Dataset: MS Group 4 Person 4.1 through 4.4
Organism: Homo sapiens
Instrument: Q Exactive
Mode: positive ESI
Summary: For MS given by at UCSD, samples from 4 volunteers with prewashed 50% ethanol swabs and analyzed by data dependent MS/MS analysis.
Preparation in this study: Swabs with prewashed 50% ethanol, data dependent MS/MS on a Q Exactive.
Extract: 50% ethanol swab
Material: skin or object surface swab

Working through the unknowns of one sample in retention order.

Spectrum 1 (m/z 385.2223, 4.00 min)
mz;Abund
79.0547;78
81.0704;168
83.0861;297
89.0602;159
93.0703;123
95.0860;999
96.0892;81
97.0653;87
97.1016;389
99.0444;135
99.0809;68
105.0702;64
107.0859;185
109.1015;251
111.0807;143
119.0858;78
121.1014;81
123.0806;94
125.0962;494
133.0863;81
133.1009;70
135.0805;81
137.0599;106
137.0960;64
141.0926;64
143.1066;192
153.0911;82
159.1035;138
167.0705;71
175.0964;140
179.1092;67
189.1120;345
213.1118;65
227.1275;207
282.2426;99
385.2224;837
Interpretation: Ion formula probably C20H33O7+. Another ion of the same compound would help confirm this. (p = 0.86).
Peak formulas, by exact mass: 385.2224 C20H33O7+ (precursor) | 227.1275 C12H19O4+ | 213.1118 C11H17O4+ | 189.1120 C9H17O4+ | 175.0964 C8H15O4+ | 167.0705 C9H11O3+ | 153.0911 C9H13O2+ | 143.1066 C8H15O2+ | 137.0960 C9H13O+ | 137.0599 C8H9O2+ | 135.0805 C9H11O+ | 125.0962 C8H13O+ | 123.0806 C8H11O+ | 121.1014 C9H13+ | 119.0858 C9H11+ | 111.0807 C7H11O+ | 109.1015 C8H13+ | 107.0859 C8H11+ | 105.0702 C8H9+ | 99.0809 C6H11O+ | 99.0444 C5H7O2+ | 97.1016 C7H13+ | 97.0653 C6H9O+ | 95.0860 C7H11+ | 93.0703 C7H9+ | 89.0602 C4H9O2+ | 83.0861 C6H11+ | 81.0704 C6H9+ | 79.0547 C6H7+

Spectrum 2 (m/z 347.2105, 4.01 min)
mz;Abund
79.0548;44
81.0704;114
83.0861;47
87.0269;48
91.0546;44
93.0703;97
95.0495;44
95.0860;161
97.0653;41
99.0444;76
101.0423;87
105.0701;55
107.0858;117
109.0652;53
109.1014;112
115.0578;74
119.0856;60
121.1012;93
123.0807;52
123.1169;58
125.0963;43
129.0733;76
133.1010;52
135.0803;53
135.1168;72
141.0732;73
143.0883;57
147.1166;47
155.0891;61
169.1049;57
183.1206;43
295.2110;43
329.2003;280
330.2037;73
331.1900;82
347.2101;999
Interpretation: Neutral losses: H2O to 329.2003. Ranked ion formulas (unconfirmed): C15H31N4O3S+ (91% of fragment height). If right, neutral C15H30N4O3S, [M+H]+. Assuming C15H31N4O3S+: main product ions: 329.2003 C15H29N4O2S+, 183.1206 C11H19S+, 169.1049 C10H17S+, 155.0891 C9H15S+, 147.1166 C11H15+, 143.0883 C8H15S+, 141.0732 C8H13S+, 135.1168 C10H15+, 135.0803 C9H11O+, 129.0733 C7H13S+, 125.0963 C8H13O+, 123.1169 C9H15+, 123.0807 C8H11O+, 121.1012 C9H13+, 119.0856 C9H11+, 115.0578 C6H11S+, 109.1014 C8H13+, 109.0652 C7H9O+, 107.0858 C8H11+, 105.0701 C8H9+, 101.0423 C5H9S+, 99.0444 C5H7O2+, 97.0653 C6H9O+, 95.0860 C7H11+, 95.0495 C6H7O+, 93.0703 C7H9+, 91.0546 C7H7+, 87.0269 C4H7S+, 83.0861 C6H11+, 81.0704 C6H9+, 79.0548 C6H7+. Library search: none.

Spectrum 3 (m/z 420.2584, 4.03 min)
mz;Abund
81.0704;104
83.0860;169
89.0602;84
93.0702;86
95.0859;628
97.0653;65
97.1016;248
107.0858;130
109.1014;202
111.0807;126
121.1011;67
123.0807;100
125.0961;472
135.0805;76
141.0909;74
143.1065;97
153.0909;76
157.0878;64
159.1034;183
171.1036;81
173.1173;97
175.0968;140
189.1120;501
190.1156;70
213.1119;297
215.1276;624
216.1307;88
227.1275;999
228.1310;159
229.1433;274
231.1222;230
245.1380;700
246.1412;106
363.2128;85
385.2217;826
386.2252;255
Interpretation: Ion formula probably C20H38NO8+.
Peak formulas, by exact mass: 385.2217 C20H33O7+ | 245.1380 C12H21O5+ | 231.1222 C11H19O5+ | 229.1433 C12H21O4+ | 227.1275 C12H19O4+ | 215.1276 C11H19O4+ | 213.1119 C11H17O4+ | 189.1120 C9H17O4+ | 175.0968 C8H15O4+ | 173.1173 C9H17O3+ | 159.1034 C11H13N+• | 153.0909 C9H13O2+ | 143.1065 C8H15O2+ | 141.0909 C8H13O2+ | 135.0805 C9H11O+ | 125.0961 C8H13O+ | 123.0807 C8H11O+ | 121.1011 C9H13+ | 111.0807 C7H11O+ | 109.1014 C8H13+ | 107.0858 C8H11+ | 97.1016 C7H13+ | 97.0653 C6H9O+ | 95.0859 C7H11+ | 93.0702 C7H9+ | 89.0602 C4H9O2+ | 83.0860 C6H11+ | 81.0704 C6H9+

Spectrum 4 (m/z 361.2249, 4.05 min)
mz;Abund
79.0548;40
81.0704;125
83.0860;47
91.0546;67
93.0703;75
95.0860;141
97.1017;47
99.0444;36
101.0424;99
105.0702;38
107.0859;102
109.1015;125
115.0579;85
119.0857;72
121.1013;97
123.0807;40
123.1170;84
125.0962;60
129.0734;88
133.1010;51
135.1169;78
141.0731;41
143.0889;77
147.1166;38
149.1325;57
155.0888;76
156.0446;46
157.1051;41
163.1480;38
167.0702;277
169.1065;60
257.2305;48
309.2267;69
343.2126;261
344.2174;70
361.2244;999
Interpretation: Small ions: 163.1480 C12H19+, 149.1325 C11H17+, 147.1166 C11H15+, 135.1169 C10H15+, 123.1170 C9H15+, 121.1013 C9H13+, 119.0857 C9H11+, 109.1015 C8H13+, 107.0859 C8H11+, 105.0702 C8H9+, 97.1017 C7H13+, 95.0860 C7H11+, 93.0703 C7H9+, 91.0546 C7H7+, 83.0860 C6H11+, 81.0704 C6H9+, 79.0548 C6H7+. Possible markers: 91.0546 (benzyl or tropylium). Formula: undetermined. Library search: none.

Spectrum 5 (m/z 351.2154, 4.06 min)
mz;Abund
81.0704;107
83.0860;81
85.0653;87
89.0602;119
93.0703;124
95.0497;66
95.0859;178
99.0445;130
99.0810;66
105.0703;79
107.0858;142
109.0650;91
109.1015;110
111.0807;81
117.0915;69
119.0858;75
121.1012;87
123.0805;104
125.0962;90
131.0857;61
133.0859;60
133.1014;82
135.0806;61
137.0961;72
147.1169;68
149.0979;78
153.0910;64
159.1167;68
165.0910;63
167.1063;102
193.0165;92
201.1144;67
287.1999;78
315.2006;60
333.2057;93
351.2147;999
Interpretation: Likely formula C20H30O5 ([M+H]+, ion C20H31O5+). (p = 0.77).
Peak formulas, by exact mass: 351.2147 C20H31O5+ (precursor) | 333.2057 C20H29O4+ | 287.1999 C19H27O2+ | 167.1063 C10H15O2+ | 165.0910 C10H13O2+ | 159.1167 C12H15+ | 153.0910 C9H13O2+ | 147.1169 C11H15+ | 137.0961 C9H13O+ | 135.0806 C9H11O+ | 131.0857 C10H11+ | 125.0962 C8H13O+ | 123.0805 C8H11O+ | 121.1012 C9H13+ | 119.0858 C9H11+ | 117.0915 C6H13O2+ | 111.0807 C7H11O+ | 109.1015 C8H13+ | 109.0650 C7H9O+ | 107.0858 C8H11+ | 105.0703 C8H9+ | 99.0810 C6H11O+ | 99.0445 C5H7O2+ | 95.0859 C7H11+ | 95.0497 C6H7O+ | 93.0703 C7H9+ | 85.0653 C5H9O+ | 83.0860 C6H11+ | 81.0704 C6H9+

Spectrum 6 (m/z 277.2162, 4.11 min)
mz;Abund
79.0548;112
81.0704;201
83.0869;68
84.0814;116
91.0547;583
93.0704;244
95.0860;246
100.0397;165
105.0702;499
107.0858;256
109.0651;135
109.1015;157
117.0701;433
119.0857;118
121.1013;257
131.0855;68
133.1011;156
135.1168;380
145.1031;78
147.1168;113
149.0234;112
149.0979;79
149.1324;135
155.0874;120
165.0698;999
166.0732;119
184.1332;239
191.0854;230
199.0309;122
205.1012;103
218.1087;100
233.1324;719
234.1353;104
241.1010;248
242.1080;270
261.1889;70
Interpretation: Small ions: 149.1324 C11H17+, 147.1168 C11H15+, 135.1168 C10H15+, 131.0855 C10H11+, 121.1013 C9H13+, 119.0857 C9H11+, 117.0701 C9H9+, 109.1015 C8H13+, 107.0858 C8H11+, 105.0702 C8H9+, 95.0860 C7H11+, 93.0704 C7H9+, 91.0547 C7H7+, 84.0814 C5H10N+, 81.0704 C6H9+, 79.0548 C6H7+. Possible markers: 91.0547 (benzyl or tropylium). Formula: undetermined. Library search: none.

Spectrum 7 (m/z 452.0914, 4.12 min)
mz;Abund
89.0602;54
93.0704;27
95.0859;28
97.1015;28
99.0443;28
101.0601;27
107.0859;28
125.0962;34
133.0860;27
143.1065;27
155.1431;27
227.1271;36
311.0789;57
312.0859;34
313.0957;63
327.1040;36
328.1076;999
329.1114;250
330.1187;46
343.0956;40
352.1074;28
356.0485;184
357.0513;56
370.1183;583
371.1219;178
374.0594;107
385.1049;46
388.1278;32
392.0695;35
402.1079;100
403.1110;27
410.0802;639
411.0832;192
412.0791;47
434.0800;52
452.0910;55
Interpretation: Tentatively CC(=O)Nc1ccc(Nc2cc(S(=O)(=O)O)c(N)c3c2C(=O)c2ccccc2C3=O)cc1 or a related isomer (C22H17N3O6S, [M+H]+). Likely class: Anthracenes. (p = 0.50).
Peak formulas, by exact mass: 452.0910 C22H18N3O6S+ (precursor) | 434.0800 C22H16N3O5S+ | 410.0802 C20H16N3O5S+ | 402.1079 C22H16N3O5+ | 374.0594 C20H12N3O3S+ | 370.1183 C22H16N3O3+ | 328.1076 C20H14N3O2+ | 313.0957 C20H13N2O2+
Ranked candidates for C22H17N3O6S [M+H]+: CC(=O)Nc1ccc(Nc2cc(S(=O)(=O)O)c(N)c3c2C(=O)c2ccccc2C3=O)cc1 (0.18) | CC(=O)Nc1cccc(Nc2cc(S(=O)(=O)O)c(N)c3c2C(=O)c2ccccc2C3=O)c1 (0.14) | not listed (0.68)

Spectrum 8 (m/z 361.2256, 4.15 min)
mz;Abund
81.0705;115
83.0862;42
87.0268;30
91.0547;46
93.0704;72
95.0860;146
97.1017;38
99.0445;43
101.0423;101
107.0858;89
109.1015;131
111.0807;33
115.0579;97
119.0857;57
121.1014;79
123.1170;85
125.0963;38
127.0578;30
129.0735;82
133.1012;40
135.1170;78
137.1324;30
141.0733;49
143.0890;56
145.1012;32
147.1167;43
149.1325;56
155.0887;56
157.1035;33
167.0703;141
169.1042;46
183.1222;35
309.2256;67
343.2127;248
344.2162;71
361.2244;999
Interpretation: Small ions: 149.1325 C11H17+, 147.1167 C11H15+, 145.1012 C11H13+, 137.1324 C10H17+, 135.1170 C10H15+, 123.1170 C9H15+, 121.1014 C9H13+, 119.0857 C9H11+, 109.1015 C8H13+, 107.0858 C8H11+, 99.0445 C5H7O2+, 97.1017 C7H13+, 95.0860 C7H11+, 93.0704 C7H9+, 91.0547 C7H7+, 83.0862 C6H11+, 81.0705 C6H9+. Possible markers: 91.0547 (benzyl or tropylium). Formula: undetermined. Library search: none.

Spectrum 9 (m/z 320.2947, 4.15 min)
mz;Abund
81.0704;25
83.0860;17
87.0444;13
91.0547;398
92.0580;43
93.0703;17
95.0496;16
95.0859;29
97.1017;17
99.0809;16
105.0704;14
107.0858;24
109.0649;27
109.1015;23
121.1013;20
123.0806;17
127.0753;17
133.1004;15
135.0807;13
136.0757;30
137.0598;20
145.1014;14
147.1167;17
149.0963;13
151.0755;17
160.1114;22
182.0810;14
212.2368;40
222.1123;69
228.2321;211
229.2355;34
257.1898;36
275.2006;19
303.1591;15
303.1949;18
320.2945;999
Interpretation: Likely formula C21H37NO ([M+H]+, ion C21H38NO+). (p = 0.73).
Peak formulas, by exact mass: 320.2945 C21H38NO+ (precursor) | 228.2321 C14H30NO+ | 212.2368 C14H30N+ | 160.1114 C11H14N+ | 147.1167 C11H15+ | 136.0757 C8H10NO+ | 123.0806 C8H11O+ | 121.1013 C9H13+ | 109.1015 C8H13+ | 109.0649 C7H9O+ | 107.0858 C8H11+ | 99.0809 C6H11O+ | 97.1017 C7H13+ | 95.0859 C7H11+ | 93.0703 C7H9+ | 91.0547 C7H7+ | 83.0860 C6H11+ | 81.0704 C6H9+

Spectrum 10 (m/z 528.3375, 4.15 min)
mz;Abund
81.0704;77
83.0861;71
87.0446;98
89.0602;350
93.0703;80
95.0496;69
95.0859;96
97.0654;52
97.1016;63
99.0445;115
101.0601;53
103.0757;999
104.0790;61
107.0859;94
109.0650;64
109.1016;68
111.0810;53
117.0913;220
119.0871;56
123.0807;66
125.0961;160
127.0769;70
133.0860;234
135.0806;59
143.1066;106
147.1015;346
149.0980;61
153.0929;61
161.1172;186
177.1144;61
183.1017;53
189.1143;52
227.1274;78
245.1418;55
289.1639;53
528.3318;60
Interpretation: Likely formula C24H46O11 ([M+NH4]+, ion C24H50NO11+). (p = 0.88).
Peak formulas, by exact mass: 289.1639 C14H25O6+ | 227.1274 C12H19O4+ | 183.1017 C10H15O3+ | 161.1172 C8H17O3+ | 147.1015 C7H15O3+ | 143.1066 C8H15O2+ | 135.0806 C9H11O+ | 125.0961 C8H13O+ | 123.0807 C8H11O+ | 117.0913 C6H13O2+ | 111.0810 C7H11O+ | 109.1016 C8H13+ | 109.0650 C7H9O+ | 107.0859 C8H11+ | 103.0757 C5H11O2+ | 101.0601 C5H9O2+ | 99.0445 C5H7O2+ | 97.1016 C7H13+ | 97.0654 C6H9O+ | 95.0859 C7H11+ | 95.0496 C6H7O+ | 93.0703 C7H9+ | 89.0602 C4H9O2+ | 87.0446 C4H7O2+ | 83.0861 C6H11+ | 81.0704 C6H9+

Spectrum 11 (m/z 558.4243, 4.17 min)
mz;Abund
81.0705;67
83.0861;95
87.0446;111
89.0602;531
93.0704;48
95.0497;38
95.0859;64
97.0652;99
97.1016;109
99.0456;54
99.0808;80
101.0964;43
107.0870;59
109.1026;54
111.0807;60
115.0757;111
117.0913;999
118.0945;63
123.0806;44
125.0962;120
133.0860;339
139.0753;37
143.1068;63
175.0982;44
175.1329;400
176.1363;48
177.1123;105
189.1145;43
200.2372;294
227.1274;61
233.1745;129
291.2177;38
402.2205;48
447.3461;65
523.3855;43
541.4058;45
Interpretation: Small ions: 99.0808 C6H11O+, 97.1016 C7H13+, 97.0652 C6H9O+, 95.0859 C7H11+, 89.0602 C4H9O2+, 87.0446 C4H7O2+, 83.0861 C6H11+, 81.0705 C6H9+. Possible markers: 89.0602 (polyethylene glycol unit). Formula: undetermined. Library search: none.

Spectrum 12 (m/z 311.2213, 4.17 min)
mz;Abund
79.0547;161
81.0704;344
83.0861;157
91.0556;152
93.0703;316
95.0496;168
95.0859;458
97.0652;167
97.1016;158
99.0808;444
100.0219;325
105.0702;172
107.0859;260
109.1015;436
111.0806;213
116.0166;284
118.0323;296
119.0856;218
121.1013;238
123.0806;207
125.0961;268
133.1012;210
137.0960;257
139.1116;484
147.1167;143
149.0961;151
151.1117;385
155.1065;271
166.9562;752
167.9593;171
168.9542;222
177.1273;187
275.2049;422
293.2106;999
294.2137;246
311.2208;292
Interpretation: Ion formula probably C18H31O4+. (p = 0.59).
Peak formulas, by exact mass: 311.2208 C18H31O4+ (precursor) | 293.2106 C18H29O3+ | 177.1273 C12H17O+ | 155.1065 C9H15O2+ | 151.1117 C10H15O+ | 149.0961 C10H13O+ | 147.1167 C11H15+ | 139.1116 C9H15O+ | 137.0960 C9H13O+ | 125.0961 C8H13O+ | 123.0806 C8H11O+ | 121.1013 C9H13+ | 119.0856 C9H11+ | 111.0806 C7H11O+ | 109.1015 C8H13+ | 107.0859 C8H11+ | 105.0702 C8H9+ | 99.0808 C6H11O+ | 97.1016 C7H13+ | 97.0652 C6H9O+ | 95.0859 C7H11+ | 95.0496 C6H7O+ | 93.0703 C7H9+ | 83.0861 C6H11+ | 81.0704 C6H9+ | 79.0547 C6H7+

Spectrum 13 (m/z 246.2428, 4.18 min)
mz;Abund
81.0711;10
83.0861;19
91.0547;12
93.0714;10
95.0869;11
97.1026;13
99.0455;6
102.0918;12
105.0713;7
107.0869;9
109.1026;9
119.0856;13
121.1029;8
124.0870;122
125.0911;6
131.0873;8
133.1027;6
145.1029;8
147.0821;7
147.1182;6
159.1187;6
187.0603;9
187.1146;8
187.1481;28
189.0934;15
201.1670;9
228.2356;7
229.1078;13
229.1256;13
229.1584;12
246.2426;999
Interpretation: Small ions: 102.0918 C5H12NO+. Formula: undetermined. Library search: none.

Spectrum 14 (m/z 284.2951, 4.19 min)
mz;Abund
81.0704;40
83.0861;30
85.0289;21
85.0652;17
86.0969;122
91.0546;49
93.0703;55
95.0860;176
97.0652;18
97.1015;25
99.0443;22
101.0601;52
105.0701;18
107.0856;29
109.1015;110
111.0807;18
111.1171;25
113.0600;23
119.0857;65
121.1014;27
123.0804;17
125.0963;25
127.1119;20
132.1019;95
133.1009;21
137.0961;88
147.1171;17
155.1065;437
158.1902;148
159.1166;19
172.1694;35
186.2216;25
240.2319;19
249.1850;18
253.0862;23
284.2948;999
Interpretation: Ion formula probably C18H38NO+. This scan alone may not settle the call.

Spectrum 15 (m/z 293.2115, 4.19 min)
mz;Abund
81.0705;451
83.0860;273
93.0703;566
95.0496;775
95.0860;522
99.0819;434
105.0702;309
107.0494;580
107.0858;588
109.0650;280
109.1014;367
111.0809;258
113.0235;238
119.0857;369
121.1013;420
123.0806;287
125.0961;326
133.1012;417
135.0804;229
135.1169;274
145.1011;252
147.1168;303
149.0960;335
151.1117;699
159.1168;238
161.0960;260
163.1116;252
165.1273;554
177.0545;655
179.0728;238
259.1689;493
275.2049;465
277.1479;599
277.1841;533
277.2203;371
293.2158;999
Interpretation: Small ions: 159.1168 C12H15+, 147.1168 C11H15+, 145.1011 C11H13+, 135.1169 C10H15+, 121.1013 C9H13+, 119.0857 C9H11+, 113.0235 C5H5O3+, 111.0809 C7H11O+, 109.1014 C8H13+, 107.0858 C8H11+, 105.0702 C8H9+, 95.0860 C7H11+, 95.0496 C6H7O+, 93.0703 C7H9+, 83.0860 C6H11+, 81.0705 C6H9+. Formula: undetermined. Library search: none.

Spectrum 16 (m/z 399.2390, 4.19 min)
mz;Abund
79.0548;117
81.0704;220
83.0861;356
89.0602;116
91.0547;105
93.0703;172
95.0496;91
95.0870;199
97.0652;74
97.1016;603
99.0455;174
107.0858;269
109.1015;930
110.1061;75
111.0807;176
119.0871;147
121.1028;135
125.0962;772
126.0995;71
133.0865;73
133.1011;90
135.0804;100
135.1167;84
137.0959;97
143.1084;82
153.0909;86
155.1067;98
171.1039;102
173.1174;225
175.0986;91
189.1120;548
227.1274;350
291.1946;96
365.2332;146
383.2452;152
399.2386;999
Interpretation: Likely formula C21H34O7 ([M+H]+, ion C21H35O7+). (p = 0.71).
Peak formulas, by exact mass: 399.2386 C21H35O7+ (precursor) | 291.1946 C18H27O3+ | 227.1274 C12H19O4+ | 189.1120 C9H17O4+ | 173.1174 C9H17O3+ | 155.1067 C9H15O2+ | 153.0909 C9H13O2+ | 137.0959 C9H13O+ | 135.1167 C10H15+ | 135.0804 C9H11O+ | 125.0962 C8H13O+ | 111.0807 C7H11O+ | 109.1015 C8H13+ | 107.0858 C8H11+ | 97.1016 C7H13+ | 97.0652 C6H9O+ | 95.0496 C6H7O+ | 93.0703 C7H9+ | 91.0547 C7H7+ | 89.0602 C4H9O2+ | 83.0861 C6H11+ | 81.0704 C6H9+ | 79.0548 C6H7+
